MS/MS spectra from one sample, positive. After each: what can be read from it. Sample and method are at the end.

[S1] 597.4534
<57.0704, 43> = C4H9+; <69.0703, 33> = C5H9+; <81.0701, 63> = C6H9+; <83.0857, 33> = C6H11+; <87.0442, 59> = C4H7O2+; <89.0598, 73>; <93.0700, 39> = C7H9+; <95.0856, 100> = C7H11+; <99.0442, 36> = C5H7O2+; <107.0856, 51> = C8H11+; <109.1013, 61> = C8H13+; <121.1014, 38>; <133.0861, 43>; <137.1326, 76> = C10H17+
Which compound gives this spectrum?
Best ion formula, uncertain: C38H61O5+. This ion alone may not settle the call. Retention time: 6.0 min.

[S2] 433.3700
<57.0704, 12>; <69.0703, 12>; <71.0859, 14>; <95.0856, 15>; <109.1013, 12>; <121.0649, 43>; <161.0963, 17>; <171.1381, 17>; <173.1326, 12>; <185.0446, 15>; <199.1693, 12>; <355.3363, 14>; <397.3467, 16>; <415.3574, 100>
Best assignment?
Formula candidates: C28H49O3+ 0.82. Under C28H49O3+: main product ions: 415.3574 C28H47O2+, 397.3467 C28H45O+, 355.3363 C26H43+, 199.1693 C12H23O2+, 173.1326 C13H17+, 171.1381 C10H19O2+, 161.0963 C11H13O+, 121.0649 C8H9O+, 109.1013 C8H13+, 95.0856 C7H11+, 71.0859 C5H11+, 69.0703 C5H9+, 57.0704 C4H9+. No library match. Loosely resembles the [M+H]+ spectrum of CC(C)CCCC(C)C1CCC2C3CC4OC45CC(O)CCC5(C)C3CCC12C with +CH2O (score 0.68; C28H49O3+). Retention time: 6.0 min.

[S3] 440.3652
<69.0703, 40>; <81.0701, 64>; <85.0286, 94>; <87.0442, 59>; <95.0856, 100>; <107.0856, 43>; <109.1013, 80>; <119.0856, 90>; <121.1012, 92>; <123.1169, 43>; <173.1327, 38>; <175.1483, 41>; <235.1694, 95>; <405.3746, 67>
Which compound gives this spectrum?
Small ions: 173.1327 C13H17+, 123.1169 C9H15+, 119.0856 C9H11+, 109.1013 C8H13+, 107.0856 C8H11+, 95.0856 C7H11+, 87.0442 C4H7O2+, 85.0286 C4H5O2+, 81.0701 C6H9+, 69.0703 C5H9+. No formula scored well. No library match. Retention time: 6.0 min.

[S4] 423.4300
<57.0704, 49> = C4H9+; <67.0546, 37> = C5H7+; <69.0703, 53> = C5H9+; <71.0859, 34> = C5H11+; <81.0701, 72> = C6H9+; <83.0857, 55> = C6H11+; <95.0856, 100> = C7H11+; <97.1013, 54> = C7H13+; <107.0856, 26> = C8H11+; <109.1013, 64> = C8H13+; <121.1013, 43>; <123.1169, 34> = C9H15+; <135.1169, 29> = C10H15+; <405.3716, 38>
What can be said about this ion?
Best ion formula, uncertain: C27H55N2O+. Retention time: 6.1 min.

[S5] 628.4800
<81.0701, 100> = C6H9+; <95.0492, 41> = C6H7O+; <95.0856, 82> = C7H11+; <99.0442, 78> = C5H7O2+; <107.0857, 55> = C8H11+; <109.0650, 48> = C7H9O+; <109.1013, 72> = C8H13+; <121.1011, 47>; <149.0961, 50> = C10H13O+; <165.0913, 53> = C10H13O2+; <167.1064, 48> = C10H15O2+; <183.1019, 57> = C10H15O3+; <291.1590, 96> = C17H23O4+; <309.1691, 59> = C17H25O5+
What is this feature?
Best ion formula, uncertain: C35H66NO8+. Retention time: 6.1 min.

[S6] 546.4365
<57.0704, 16> = C4H9+; <71.0859, 17> = C5H11+; <81.0702, 17> = C6H9+; <83.0857, 19> = C6H11+; <85.1014, 12> = C6H13+; <95.0856, 22> = C7H11+; <97.1013, 44> = C7H13+; <109.1012, 13> = C8H13+; <125.0962, 45> = C8H13O+; <189.1123, 42> = C9H17O4+; <227.1280, 100> = C12H19O4+; <245.1384, 42> = C12H21O5+; <341.3052, 45> = C21H41O3+; <511.3994, 56> = C30H55O6+
What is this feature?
Ion C30H60NO7+, likely [M+NH4]+ of C30H56O7; structure open. Retention time: 6.0 min.

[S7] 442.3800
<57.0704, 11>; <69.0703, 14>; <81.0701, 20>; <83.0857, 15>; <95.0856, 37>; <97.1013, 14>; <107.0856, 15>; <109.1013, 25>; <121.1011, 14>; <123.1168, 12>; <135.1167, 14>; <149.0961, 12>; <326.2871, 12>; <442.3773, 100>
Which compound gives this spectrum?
Small ions: 135.1167 C10H15+, 123.1168 C9H15+, 109.1013 C8H13+, 107.0856 C8H11+, 97.1013 C7H13+, 95.0856 C7H11+, 83.0857 C6H11+, 81.0701 C6H9+, 69.0703 C5H9+, 57.0704 C4H9+. Formula candidates: C28H48N3O+ 0.18. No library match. Retention time: 6.1 min.

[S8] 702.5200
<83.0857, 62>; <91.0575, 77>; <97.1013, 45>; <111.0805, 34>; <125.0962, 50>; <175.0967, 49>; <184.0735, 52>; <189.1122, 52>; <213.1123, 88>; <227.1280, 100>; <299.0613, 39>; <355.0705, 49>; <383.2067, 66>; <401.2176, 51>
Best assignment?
Small ions: 97.1013 C7H13+, 83.0857 C6H11+. No formula scored well. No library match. Retention time: 6.1 min.

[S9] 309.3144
<57.0704, 24> = C4H9+; <67.0546, 11> = C5H7+; <69.0702, 16> = C5H9+; <71.0495, 32> = C4H7O+; <71.0860, 15> = C5H11+; <81.0701, 27> = C6H9+; <83.0856, 18> = C6H11+; <85.1013, 9> = C6H13+; <89.0596, 9>; <95.0858, 28> = C7H11+; <97.1011, 11> = C7H13+; <109.1016, 19> = C8H13+; <291.1948, 8>; <309.3148, 100> = precursor
Annotation?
A weak lead: FOH 21:2, C21H40O, [M+H]+. Retention time: 6.1 min.

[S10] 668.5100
<81.0701, 76> = C6H9+; <93.0700, 60> = C7H9+; <95.0855, 80> = C7H11+; <99.0441, 100> = C5H7O2+; <109.0650, 55> = C7H9O+; <111.0806, 56> = C7H11O+; <133.1011, 57>; <149.0962, 71> = C10H13O+; <151.1118, 54> = C10H15O+; <153.0912, 58> = C9H13O2+; <167.1068, 87> = C10H15O2+; <183.1018, 91> = C10H15O3+; <195.1019, 80> = C11H15O3+; <377.2323, 55>
Which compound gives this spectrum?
Ion C38H70NO8+, likely [M+NH4]+ of C38H66O8; structure open. Retention time: 6.2 min.

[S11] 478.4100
<57.0704, 11> = C4H9+; <67.0547, 9> = C5H7+; <69.0703, 8> = C5H9+; <71.0859, 10> = C5H11+; <81.0701, 18> = C6H9+; <83.0858, 9> = C6H11+; <85.0286, 22> = C4H5O2+; <95.0857, 22> = C7H11+; <109.1013, 15> = C8H13+; <121.1013, 8>; <171.1382, 46> = C10H19O2+; <199.1693, 36> = C12H23O2+; <311.2941, 100>; <415.3570, 8>
Best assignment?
Ion C26H56NO6+, likely [M+NH4]+ of C26H52O6; structure open. Class: Fatty Acyls. Retention time: 6.0 min.
Candidates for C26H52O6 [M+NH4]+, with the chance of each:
2-[2-[2-(2-octoxyethoxy)ethoxy]ethoxy]ethyl decanoate, CCCCCCCCCC(=O)OCCOCCOCCOCCOCCCCCCCC 0.07
2-[2-[2-(2-hydroxyethoxy)ethoxy]ethoxy]ethyl octadecanoate, CCCCCCCCCCCCCCCCCC(=O)OCCOCCOCCOCCO 0.06
2-[2-[2-(2-decoxyethoxy)ethoxy]ethoxy]ethyl octanoate, CCCCCCCCCCOCCOCCOCCOCCOC(=O)CCCCCCC 0.04
something else 0.83

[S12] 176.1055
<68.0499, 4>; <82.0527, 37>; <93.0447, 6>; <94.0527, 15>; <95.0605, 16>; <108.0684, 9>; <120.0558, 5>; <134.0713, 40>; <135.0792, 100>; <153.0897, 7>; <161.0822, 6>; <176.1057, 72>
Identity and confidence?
No formula scored well. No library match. Retention time: 6.1 min.

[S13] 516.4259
<57.0704, 27> = C4H9+; <67.0547, 11> = C5H7+; <71.0859, 21> = C5H11+; <81.0701, 38> = C6H9+; <83.0857, 21> = C6H11+; <85.1013, 15> = C6H13+; <95.0856, 22> = C7H11+; <109.1013, 21> = C8H13+; <123.1169, 70> = C9H15+; <133.1013, 24>; <187.1330, 37> = C10H19O3+; <243.1592, 60> = C13H23O4+; <313.2733, 100> = C19H37O3+; <481.3889, 54> = C29H53O5+
Annotation?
Best ion formula, uncertain: C29H58NO6+. Retention time: 6.0 min.

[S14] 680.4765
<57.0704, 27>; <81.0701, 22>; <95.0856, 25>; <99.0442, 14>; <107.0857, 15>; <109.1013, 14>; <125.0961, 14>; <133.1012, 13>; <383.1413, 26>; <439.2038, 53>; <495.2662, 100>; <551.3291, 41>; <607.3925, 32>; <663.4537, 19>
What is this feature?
Precursor loses NH3 to 663.4537. Small ions: 109.1013 C8H13+, 107.0857 C8H11+, 95.0856 C7H11+, 81.0701 C6H9+, 57.0704 C4H9+. Formula candidates: C42H67NO4P+ 0.10. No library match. Retention time: 6.0 min.

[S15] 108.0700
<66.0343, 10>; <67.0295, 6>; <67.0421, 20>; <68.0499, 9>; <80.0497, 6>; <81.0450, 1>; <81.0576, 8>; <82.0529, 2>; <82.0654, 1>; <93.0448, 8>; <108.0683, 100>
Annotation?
Small ions: 93.0448 C5H5N2+, 81.0450 C4H5N2+, 80.0497 C5H6N+, 68.0499 C4H6N+, 67.0295 C3H3N2+, 66.0343 C4H4N+. No formula scored well. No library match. Retention time: 6.1 min.

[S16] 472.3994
<83.0493, 4>; <93.0700, 6> = C7H9+; <95.0492, 100> = C6H7O+; <111.0805, 44> = C7H11O+; <113.0597, 10> = C6H9O2+; <153.0911, 38> = C9H13O2+
What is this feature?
Ion C27H54NO5+, likely [M+NH4]+ of C27H50O5; structure open. This scan alone may not settle the call. Retention time: 6.0 min.

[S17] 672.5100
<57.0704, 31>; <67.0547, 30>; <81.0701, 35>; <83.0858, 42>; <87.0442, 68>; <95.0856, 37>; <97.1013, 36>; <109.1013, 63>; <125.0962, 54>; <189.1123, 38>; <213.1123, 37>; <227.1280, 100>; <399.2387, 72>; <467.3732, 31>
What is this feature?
Small ions: 109.1013 C8H13+, 97.1013 C7H13+, 95.0856 C7H11+, 87.0442 C4H7O2+, 83.0858 C6H11+, 81.0701 C6H9+, 67.0547 C5H7+, 57.0704 C4H9+. No formula scored well. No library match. Retention time: 6.0 min.

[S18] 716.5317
<55.0548, 7> = C4H7+; <81.0701, 7> = C6H9+; <83.0857, 13> = C6H11+; <95.0856, 7> = C7H11+; <97.1012, 39> = C7H13+; <107.0856, 11> = C8H11+; <125.0961, 59> = C8H13O+; <171.1016, 11> = C9H15O3+; <189.1122, 50> = C9H17O4+; <227.1280, 100> = C12H19O4+; <245.1384, 8> = C12H21O5+; <397.2223, 40>; <415.2331, 28> = C21H35O8+; <511.3996, 29> = C30H55O6+
What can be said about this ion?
Best ion formula, uncertain: C39H74NO10+. Retention time: 6.1 min.

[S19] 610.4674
<71.0860, 27> = C5H11+; <81.0701, 57> = C6H9+; <93.0702, 27> = C7H9+; <95.0858, 41> = C7H11+; <99.0440, 57> = C5H7O2+; <109.1012, 34> = C8H13+; <119.0856, 33> = C9H11+; <149.0962, 72> = C10H13O+; <165.0914, 28> = C10H13O2+; <167.1067, 64> = C10H15O2+; <183.1017, 48> = C10H15O3+; <195.1019, 58> = C11H15O3+; <275.1646, 48> = C17H23O3+; <293.1747, 100> = C17H25O4+
Annotation?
Ion C35H64NO7+, likely [M+NH4]+ of C35H60O7; structure open. Retention time: 6.1 min.
Candidates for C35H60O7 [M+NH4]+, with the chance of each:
CCCCCCCCCCCCC(O)C1CCC(C(O)CCCCC(=O)CC2CCCC(CC3=CC(C)OC3=O)O2)O1 0.20
CCCCCCCCCCCCC(O)C1CCC(C(O)CCCCCC(=O)C=CCCC(O)CC2=CC(C)OC2=O)O1 0.03
something else 0.77

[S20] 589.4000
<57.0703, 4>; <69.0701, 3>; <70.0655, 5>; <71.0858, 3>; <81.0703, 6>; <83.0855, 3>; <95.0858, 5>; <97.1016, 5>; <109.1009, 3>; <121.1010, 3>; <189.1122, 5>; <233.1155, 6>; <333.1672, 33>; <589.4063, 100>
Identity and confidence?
Small ions: 109.1009 C8H13+, 97.1016 C7H13+, 95.0858 C7H11+, 83.0855 C6H11+, 81.0703 C6H9+, 71.0858 C5H11+, 70.0655 C4H8N+, 69.0701 C5H9+, 57.0703 C4H9+. Often a marker: 70.0655 (proline immonium); isomers are possible. No formula scored well. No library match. Retention time: 6.0 min.

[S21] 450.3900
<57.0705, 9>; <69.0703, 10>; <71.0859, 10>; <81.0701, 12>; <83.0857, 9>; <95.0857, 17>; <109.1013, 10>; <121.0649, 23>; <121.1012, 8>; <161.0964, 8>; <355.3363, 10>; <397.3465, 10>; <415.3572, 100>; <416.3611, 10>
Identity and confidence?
Small ions: 109.1013 C8H13+, 95.0857 C7H11+, 83.0857 C6H11+, 81.0701 C6H9+, 71.0859 C5H11+, 69.0703 C5H9+, 57.0705 C4H9+. No formula scored well. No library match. Retention time: 6.0 min.

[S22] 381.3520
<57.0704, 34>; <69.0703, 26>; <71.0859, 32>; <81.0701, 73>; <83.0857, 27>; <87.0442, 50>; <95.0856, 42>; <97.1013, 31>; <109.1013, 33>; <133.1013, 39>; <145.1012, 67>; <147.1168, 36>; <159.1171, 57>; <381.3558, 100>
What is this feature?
Formula candidates: C28H45+ 0.76. Under C28H45+: fragment formulas: 159.1171 C12H15+, 147.1168 C11H15+, 145.1012 C11H13+, 109.1013 C8H13+, 97.1013 C7H13+, 95.0856 C7H11+, 83.0857 C6H11+, 81.0701 C6H9+, 71.0859 C5H11+, 69.0703 C5H9+, 57.0704 C4H9+. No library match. Retention time: 6.1 min.

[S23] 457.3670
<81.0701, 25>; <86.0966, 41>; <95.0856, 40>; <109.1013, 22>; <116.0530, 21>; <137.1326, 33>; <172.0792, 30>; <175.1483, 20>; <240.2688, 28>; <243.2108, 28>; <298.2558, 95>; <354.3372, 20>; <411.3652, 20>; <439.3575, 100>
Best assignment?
Precursor loses H2O to 439.3575. Small ions: 137.1326 C10H17+, 109.1013 C8H13+, 95.0856 C7H11+, 86.0966 C5H12N+, 81.0701 C6H9+. Often a marker: 86.0966 (leucine or isoleucine immonium); isomers are possible. No formula scored well. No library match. Retention time: 6.0 min.

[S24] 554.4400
<73.0287, 37> = C3H5O2+; <81.0701, 78> = C6H9+; <89.0598, 40>; <95.0856, 32> = C7H11+; <99.0442, 23> = C5H7O2+; <101.0598, 32> = C5H9O2+; <133.0861, 23>; <149.0967, 32> = C10H13O+; <151.0754, 23> = C9H11O2+; <167.1068, 66> = C10H15O2+; <183.1019, 32> = C10H15O3+; <191.1066, 34> = C12H15O2+; <195.1018, 28> = C11H15O3+; <209.1175, 100> = C12H17O3+
What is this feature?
Best ion formula, uncertain: C32H60NO6+. This ion alone may not settle the call. Retention time: 6.1 min.

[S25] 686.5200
<81.0701, 30> = C6H9+; <83.0857, 23> = C6H11+; <95.0855, 18> = C7H11+; <97.1012, 30> = C7H13+; <109.1012, 17> = C8H13+; <123.1169, 51> = C9H15+; <125.0962, 39> = C8H13O+; <133.1013, 22>; <187.1330, 31> = C10H19O3+; <189.1122, 35> = C9H17O4+; <227.1280, 100> = C12H19O4+; <413.2541, 57> = C22H37O7+; <481.3899, 31> = C29H53O5+; <483.3678, 24> = C28H51O6+
Best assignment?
Best ion formula, uncertain: C38H72NO9+. Retention time: 6.1 min.

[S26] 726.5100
<81.0701, 8> = C6H9+; <83.0857, 8> = C6H11+; <95.0856, 13> = C7H11+; <97.1013, 13> = C7H13+; <107.0856, 9> = C8H11+; <125.0961, 15> = C8H13O+; <135.1169, 22> = C10H15+; <145.1012, 9> = C11H13+; <163.1119, 36> = C11H15O+; <189.1121, 11> = C9H17O4+; <227.1280, 100> = C12H19O4+; <453.2485, 20> = C24H37O8+; <483.3684, 14> = C28H51O6+; <521.3839, 12> = C31H53O6+
Annotation?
Ion C40H72NO10+, likely [M+NH4]+ of C40H68O10; structure open. Retention time: 6.0 min.

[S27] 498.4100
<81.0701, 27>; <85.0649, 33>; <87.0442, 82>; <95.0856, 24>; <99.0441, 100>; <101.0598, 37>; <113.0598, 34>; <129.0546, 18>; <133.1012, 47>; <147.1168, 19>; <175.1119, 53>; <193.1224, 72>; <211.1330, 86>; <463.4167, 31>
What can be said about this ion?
Small ions: 147.1168 C11H15+, 95.0856 C7H11+, 87.0442 C4H7O2+, 81.0701 C6H9+. No formula scored well. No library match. Retention time: 6.1 min.

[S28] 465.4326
<57.0704, 46> = C4H9+; <67.0546, 41> = C5H7+; <69.0702, 40> = C5H9+; <71.0859, 37> = C5H11+; <81.0701, 95> = C6H9+; <83.0858, 42> = C6H11+; <85.1013, 24> = C6H13+; <95.0856, 100> = C7H11+; <97.1012, 44> = C7H13+; <109.1013, 58> = C8H13+; <121.1012, 28>; <123.1168, 32> = C9H15+; <429.4128, 32>; <447.4217, 69> = C30H55O2+
What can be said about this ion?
Best ion formula, uncertain: C30H57O3+. This scan alone may not settle the call. Retention time: 6.1 min.

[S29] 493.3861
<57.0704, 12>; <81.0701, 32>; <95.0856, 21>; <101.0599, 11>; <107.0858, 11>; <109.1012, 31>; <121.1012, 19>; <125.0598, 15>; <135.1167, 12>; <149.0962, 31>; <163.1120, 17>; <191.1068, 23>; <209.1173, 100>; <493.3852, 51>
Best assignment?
Small ions: 135.1167 C10H15+, 109.1012 C8H13+, 107.0858 C8H11+, 95.0856 C7H11+, 81.0701 C6H9+, 57.0704 C4H9+. Formula candidates: C30H53O5+ 0.26. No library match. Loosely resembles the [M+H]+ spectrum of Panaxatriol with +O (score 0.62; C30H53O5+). Retention time: 6.1 min.

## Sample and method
Species: Homo sapiens
MS platform: Q Exactive
Material: vagina
Extract: ethanol-water (9:1)
Method: C18 positive ESI, Q Exactive
Clinical group: healthy
Project: Amerindians UrbanizationGradient
Tags: feces, urine, skin, urban
Repository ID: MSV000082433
